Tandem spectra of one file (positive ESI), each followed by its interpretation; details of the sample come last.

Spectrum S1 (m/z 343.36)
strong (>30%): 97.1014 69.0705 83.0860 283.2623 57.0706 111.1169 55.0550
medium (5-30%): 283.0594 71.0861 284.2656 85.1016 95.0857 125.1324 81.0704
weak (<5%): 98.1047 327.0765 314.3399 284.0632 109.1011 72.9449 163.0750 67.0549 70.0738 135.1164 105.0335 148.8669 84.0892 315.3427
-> Fragments with one fitting formula: 125.1324 C9H17+, 111.1169 C8H15+, 97.1014 C7H13+, 95.0857 C7H11+. Formula: undetermined. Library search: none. RT = 61.1 min

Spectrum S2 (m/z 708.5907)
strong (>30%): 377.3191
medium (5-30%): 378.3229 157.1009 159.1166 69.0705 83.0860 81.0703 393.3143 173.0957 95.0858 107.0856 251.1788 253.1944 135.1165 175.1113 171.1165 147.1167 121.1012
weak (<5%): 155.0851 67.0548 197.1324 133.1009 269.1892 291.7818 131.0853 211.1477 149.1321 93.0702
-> Fragments with one fitting formula: 171.1165 C13H15+, 159.1166 C12H15+, 157.1009 C12H13+, 147.1167 C11H15+, 135.1165 C10H15+, 121.1012 C9H13+, 107.0856 C8H11+, 95.0858 C7H11+. Formula: undetermined. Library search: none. RT = 61.0 min

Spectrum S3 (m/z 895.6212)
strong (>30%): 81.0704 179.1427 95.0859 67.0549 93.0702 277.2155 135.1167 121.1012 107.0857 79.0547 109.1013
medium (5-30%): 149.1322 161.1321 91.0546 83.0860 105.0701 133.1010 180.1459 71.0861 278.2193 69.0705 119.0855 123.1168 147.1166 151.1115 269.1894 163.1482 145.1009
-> Fragments with one fitting formula: 163.1482 C12H19+, 161.1321 C12H17+, 151.1115 C10H15O+, 149.1322 C11H17+, 147.1166 C11H15+, 145.1009 C11H13+, 135.1167 C10H15+, 133.1010 C10H13+, 123.1168 C9H15+, 121.1012 C9H13+, 119.0855 C9H11+, 109.1013 C8H13+, 107.0857 C8H11+, 105.0701 C8H9+, 95.0859 C7H11+, 93.0702 C7H9+. Formula: undetermined. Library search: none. RT = 61.2 min

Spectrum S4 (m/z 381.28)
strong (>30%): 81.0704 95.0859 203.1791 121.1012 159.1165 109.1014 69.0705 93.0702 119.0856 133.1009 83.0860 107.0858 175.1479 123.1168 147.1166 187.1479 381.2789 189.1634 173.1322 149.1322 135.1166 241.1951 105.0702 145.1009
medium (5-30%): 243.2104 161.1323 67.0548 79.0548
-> Fragments with one fitting formula: 173.1322 C13H17+, 161.1323 C12H17+, 159.1165 C12H15+, 149.1322 C11H17+, 147.1166 C11H15+, 145.1009 C11H13+, 135.1166 C10H15+, 133.1009 C10H13+, 123.1168 C9H15+, 121.1012 C9H13+, 119.0856 C9H11+, 109.1014 C8H13+, 107.0858 C8H11+, 105.0702 C8H9+, 95.0859 C7H11+, 93.0702 C7H9+. Formula: undetermined. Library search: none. RT = 61.2 min

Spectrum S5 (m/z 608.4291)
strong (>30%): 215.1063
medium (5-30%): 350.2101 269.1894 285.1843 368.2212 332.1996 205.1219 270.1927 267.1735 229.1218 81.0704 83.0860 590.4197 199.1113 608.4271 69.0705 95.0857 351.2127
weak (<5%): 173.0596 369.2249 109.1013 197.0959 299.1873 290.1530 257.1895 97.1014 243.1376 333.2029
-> Fragments with one fitting formula: 95.0857 C7H11+. Formula: undetermined. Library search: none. RT = 61.1 min

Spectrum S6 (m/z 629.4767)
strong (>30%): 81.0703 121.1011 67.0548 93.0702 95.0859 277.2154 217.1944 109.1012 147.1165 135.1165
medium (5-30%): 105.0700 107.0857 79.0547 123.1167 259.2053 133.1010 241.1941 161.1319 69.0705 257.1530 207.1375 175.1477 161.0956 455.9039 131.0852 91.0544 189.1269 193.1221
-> Fragments with one fitting formula: 161.1319 C12H17+, 161.0956 C11H13O+, 147.1165 C11H15+, 135.1165 C10H15+, 133.1010 C10H13+, 131.0852 C10H11+, 123.1167 C9H15+, 121.1011 C9H13+, 109.1012 C8H13+, 107.0857 C8H11+, 105.0700 C8H9+, 95.0859 C7H11+, 93.0702 C7H9+, 91.0544 C7H7+. Formula: undetermined. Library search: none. RT = 61.0 min

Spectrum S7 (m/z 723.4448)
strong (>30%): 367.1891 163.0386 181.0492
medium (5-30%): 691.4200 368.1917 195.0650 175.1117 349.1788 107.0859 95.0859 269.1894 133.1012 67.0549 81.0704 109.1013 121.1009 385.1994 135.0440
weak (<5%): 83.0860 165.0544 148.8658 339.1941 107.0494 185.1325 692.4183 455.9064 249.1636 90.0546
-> Fragments with one fitting formula: 133.1012 C10H13+, 121.1009 C9H13+, 109.1013 C8H13+. Formula: undetermined. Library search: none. RT = 61.2 min

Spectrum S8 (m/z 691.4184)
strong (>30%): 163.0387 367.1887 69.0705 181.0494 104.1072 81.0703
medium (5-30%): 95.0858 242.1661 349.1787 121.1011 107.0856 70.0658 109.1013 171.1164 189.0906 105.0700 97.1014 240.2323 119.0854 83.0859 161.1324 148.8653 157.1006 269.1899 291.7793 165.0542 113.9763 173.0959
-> Fragments with one fitting formula: 171.1164 C13H15+, 161.1324 C12H17+, 157.1006 C12H13+, 121.1011 C9H13+, 119.0854 C9H11+, 109.1013 C8H13+, 107.0856 C8H11+, 105.0700 C8H9+, 104.1072 C5H14NO+, 97.1014 C7H13+, 95.0858 C7H11+. Formula: undetermined. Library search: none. RT = 61.2 min

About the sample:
Species: Aspergillus wentii
Instrument: Q Exactive
Study: FAC-MS A terreus
Tags: FAC-MS
Accession: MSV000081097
